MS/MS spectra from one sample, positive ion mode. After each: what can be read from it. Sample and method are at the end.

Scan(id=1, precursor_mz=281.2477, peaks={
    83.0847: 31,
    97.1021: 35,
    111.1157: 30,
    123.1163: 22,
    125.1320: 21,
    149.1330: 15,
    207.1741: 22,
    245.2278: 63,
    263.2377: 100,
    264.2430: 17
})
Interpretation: C18H33O2+; most likely C18H32O2 as [M+H]+. No structure assigned. It comes off at 387 s.
Peak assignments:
  263.2377 C18H31O+ (loss of H2O)
  245.2278 C18H29+ (loss of 2 H2O)
  207.1741 C14H23O+ (loss of C4H10O)
  149.1330 C11H17+ (loss of C7H16O2)
  125.1320 C9H17+ (loss of C9H16O2)
  123.1163 C9H15+ (loss of C9H18O2)
  111.1157 C8H15+ (loss of C10H18O2)
  97.1021 C7H13+ (loss of C11H20O2)
  83.0847 C6H11+ (loss of C12H22O2)

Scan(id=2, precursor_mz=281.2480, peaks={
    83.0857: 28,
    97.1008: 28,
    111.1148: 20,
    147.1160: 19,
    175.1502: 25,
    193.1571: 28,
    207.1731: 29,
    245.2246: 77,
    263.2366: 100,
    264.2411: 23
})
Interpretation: C18H33O2+; most likely C18H32O2 as [M+H]+. No structure assigned. Class: Fatty Acyls. It comes off at 388 s.
Peak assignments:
  263.2366 C18H31O+ (loss of H2O)
  245.2246 C18H29+ (loss of 2 H2O)
  207.1731 C14H23O+ (loss of C4H10O)
  147.1160 C11H15+ (loss of C7H18O2)
  97.1008 C7H13+ (loss of C11H20O2)
  83.0857 C6H11+ (loss of C12H22O2)

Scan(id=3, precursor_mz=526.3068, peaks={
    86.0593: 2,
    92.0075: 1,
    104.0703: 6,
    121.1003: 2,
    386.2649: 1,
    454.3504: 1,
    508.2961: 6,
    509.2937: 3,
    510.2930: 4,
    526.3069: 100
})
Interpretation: Neutral losses: H2O to 508.2961. Small ions: 104.0703 C4H10NO2+, 86.0593 C4H8NO+. It comes off at 390 s.

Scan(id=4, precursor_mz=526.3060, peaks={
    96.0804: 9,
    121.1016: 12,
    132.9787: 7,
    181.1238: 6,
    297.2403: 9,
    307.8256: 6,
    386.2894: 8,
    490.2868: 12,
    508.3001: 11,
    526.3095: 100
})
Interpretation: Small ions: 121.1016 C9H13+, 96.0804 C6H10N+. It comes off at 390 s.

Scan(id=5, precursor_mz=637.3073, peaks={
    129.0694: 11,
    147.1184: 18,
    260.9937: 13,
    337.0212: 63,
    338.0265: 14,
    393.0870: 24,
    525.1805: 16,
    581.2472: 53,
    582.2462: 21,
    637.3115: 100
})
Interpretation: Small ions: 129.0694 C10H9+. It comes off at 403 s.

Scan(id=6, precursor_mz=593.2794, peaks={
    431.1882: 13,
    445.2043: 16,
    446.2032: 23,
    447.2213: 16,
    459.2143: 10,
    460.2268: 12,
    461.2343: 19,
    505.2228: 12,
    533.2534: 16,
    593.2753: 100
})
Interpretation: Best ion formula, uncertain: C35H37N4O5+. A better scan would help confirm this. It comes off at 403 s.
Peak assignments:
  593.2753 C35H37N4O5+ (precursor)
  533.2534 C33H33N4O3+ (loss of C2H4O2)
  505.2228 C31H29N4O3+ (loss of C4H8O2)
  461.2343 C30H29N4O+ (loss of C5H8O4)
  460.2268 C32H30NO2+ (loss of C3H7N3O3)
  447.2213 C31H29NO2+•
  445.2043 C29H25N4O+ (loss of C6H12O4)
  431.1882 C28H23N4O+ (loss of C7H14O4)

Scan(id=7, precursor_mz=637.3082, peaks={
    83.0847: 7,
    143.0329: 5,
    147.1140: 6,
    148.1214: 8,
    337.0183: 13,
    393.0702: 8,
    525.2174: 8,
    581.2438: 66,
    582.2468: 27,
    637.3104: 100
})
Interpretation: Neutral losses: C4H8 to 581.2438. Small ions: 83.0847 C6H11+. It comes off at 404 s.

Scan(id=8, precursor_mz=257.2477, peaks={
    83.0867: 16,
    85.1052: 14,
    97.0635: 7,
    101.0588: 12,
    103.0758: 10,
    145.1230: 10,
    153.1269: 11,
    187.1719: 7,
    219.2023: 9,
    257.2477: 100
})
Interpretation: Composition C16H33O2+; not identified further. It comes off at 409 s.

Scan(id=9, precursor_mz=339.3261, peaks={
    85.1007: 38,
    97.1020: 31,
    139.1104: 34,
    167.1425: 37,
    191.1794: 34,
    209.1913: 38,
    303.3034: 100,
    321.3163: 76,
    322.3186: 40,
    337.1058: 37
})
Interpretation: A weak lead: FA 22:1, C22H42O2, [M+H]+. It comes off at 411 s.
Peak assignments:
  321.3163 C22H41O+ (loss of H2O)
  303.3034 C22H39+ (loss of 2 H2O)
  167.1425 C11H19O+ (loss of C11H24O)
  97.1020 C7H13+
  85.1007 C6H13+

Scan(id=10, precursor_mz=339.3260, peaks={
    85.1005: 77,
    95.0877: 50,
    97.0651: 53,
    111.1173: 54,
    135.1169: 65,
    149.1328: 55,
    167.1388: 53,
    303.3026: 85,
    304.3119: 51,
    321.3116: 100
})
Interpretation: Composition C22H43O2+; not identified further. A better scan would help confirm this. It comes off at 412 s.

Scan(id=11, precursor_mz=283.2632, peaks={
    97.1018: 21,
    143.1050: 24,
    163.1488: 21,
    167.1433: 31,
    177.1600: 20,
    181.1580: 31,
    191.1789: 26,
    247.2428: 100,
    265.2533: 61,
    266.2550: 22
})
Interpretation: C18H35O2+; most likely C18H34O2 as [M+H]+. No structure assigned. Class: Fatty Acyls. It comes off at 419 s.
Peak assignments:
  265.2533 C18H33O+ (loss of H2O)
  247.2428 C18H31+ (loss of 2 H2O)
  181.1580 C12H21O+ (loss of C6H14O)
  167.1433 C11H19O+ (loss of C7H16O)
  97.1018 C7H13+ (loss of C11H22O2)

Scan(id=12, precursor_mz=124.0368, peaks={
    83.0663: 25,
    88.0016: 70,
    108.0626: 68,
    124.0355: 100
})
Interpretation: Best ion formula, uncertain: C4H7NNaO2+. A better scan would help confirm this. It comes off at 425 s.

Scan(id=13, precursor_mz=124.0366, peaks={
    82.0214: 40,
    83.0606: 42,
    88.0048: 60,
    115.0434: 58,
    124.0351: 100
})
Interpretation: Best ion formula, uncertain: C4H7NNaO2+. A better scan would help confirm this. It comes off at 428 s.

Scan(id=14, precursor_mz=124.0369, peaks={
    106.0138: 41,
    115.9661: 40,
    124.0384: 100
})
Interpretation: Best ion formula, uncertain: C4H7NNaO2+. A better scan would help confirm this. It comes off at 431 s.

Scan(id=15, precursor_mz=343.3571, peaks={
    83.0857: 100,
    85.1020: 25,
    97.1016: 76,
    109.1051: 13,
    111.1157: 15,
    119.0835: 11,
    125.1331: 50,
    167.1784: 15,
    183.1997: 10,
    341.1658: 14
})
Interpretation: Best ion formula, uncertain: C22H47O2+. Class: Fatty Acyls. It comes off at 437 s.
Peak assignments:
  167.1784 C12H23+ (loss of C10H24O2)
  125.1331 C9H17+
  111.1157 C8H15+
  97.1016 C7H13+
  85.1020 C6H13+
  83.0857 C6H11+
Structure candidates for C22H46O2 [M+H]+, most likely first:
  docosane-1,13-diol, CCCCCCCCCC(O)CCCCCCCCCCCCO, p=14%
  1,2-docosanediol, CCCCCCCCCCCCCCCCCCCCC(O)CO, p=9%
  docosane-1,18-diol, CCCCC(O)CCCCCCCCCCCCCCCCCO, p=8%
  1,22-Docosanediol, OCCCCCCCCCCCCCCCCCCCCCCO, p=6%
  docosane-1,3-diol, CCCCCCCCCCCCCCCCCCCC(O)CCO, p=5%
  not listed, p=58%
